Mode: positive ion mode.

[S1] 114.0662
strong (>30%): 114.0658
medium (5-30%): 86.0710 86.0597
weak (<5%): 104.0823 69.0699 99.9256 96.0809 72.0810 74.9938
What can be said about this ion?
By mass alone: 86.0710 C3H8N3+, 86.0597 C4H8NO+, 69.0699 C5H9+. No confident formula. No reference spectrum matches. Retention time: 19.1 min.

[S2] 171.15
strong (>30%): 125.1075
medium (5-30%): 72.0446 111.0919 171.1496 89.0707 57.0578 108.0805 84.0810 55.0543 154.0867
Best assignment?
By mass alone: 125.1075 C7H13N2+, 111.0919 C6H11N2+, 89.0707 C3H9N2O+, 84.0810 C5H10N+, 72.0446 C3H6NO+, 55.0543 C4H7+. No confident formula. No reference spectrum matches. Retention time: 19.1 min.

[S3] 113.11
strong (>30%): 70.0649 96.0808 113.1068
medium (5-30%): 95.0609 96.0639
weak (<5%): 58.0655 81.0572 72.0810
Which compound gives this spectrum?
No confident formula. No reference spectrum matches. Retention time: 19.0 min.

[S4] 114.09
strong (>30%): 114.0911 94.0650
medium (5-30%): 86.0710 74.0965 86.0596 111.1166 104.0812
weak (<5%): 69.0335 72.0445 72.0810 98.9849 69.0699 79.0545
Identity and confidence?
By mass alone: 86.0710 C3H8N3+, 86.0596 C4H8NO+, 74.0965 C4H12N+, 72.0810 C4H10N+, 72.0445 C3H6NO+, 69.0335 C4H5O+. No confident formula. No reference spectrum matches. Retention time: 19.0 min.

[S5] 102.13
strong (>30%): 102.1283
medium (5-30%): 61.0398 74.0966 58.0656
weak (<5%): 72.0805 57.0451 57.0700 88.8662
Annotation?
By mass alone: 58.0656 C3H8N+. No confident formula. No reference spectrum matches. Retention time: 19.1 min.

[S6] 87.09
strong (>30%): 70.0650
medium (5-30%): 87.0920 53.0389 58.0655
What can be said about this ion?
By mass alone: 70.0650 C4H8N+. Often a marker: 70.0650 (proline immonium); isomers are possible. No confident formula. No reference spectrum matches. Retention time: 19.3 min.

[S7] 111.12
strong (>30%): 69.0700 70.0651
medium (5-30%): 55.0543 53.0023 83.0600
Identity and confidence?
No confident formula. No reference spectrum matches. Retention time: 19.1 min.

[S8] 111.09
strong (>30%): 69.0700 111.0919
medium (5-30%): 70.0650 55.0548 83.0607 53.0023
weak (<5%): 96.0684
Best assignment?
By mass alone: 83.0607 C4H7N2+, 70.0650 C4H8N+, 69.0700 C5H9+. Often a marker: 70.0650 (proline immonium); isomers are possible. No confident formula. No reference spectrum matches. Retention time: 18.9 min.

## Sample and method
Source: Homo sapiens
MS platform: Q Exactive
Study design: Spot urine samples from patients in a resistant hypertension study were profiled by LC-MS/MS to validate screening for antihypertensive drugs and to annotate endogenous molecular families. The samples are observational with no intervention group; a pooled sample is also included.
Run details: extract: chloroform/methanol/water (1:3:1); material: urine; method: pHILIC, Q Exactive, positive mode MS/MS; clinical group: resistant hypertension patients; smoking: ExSmoker
Data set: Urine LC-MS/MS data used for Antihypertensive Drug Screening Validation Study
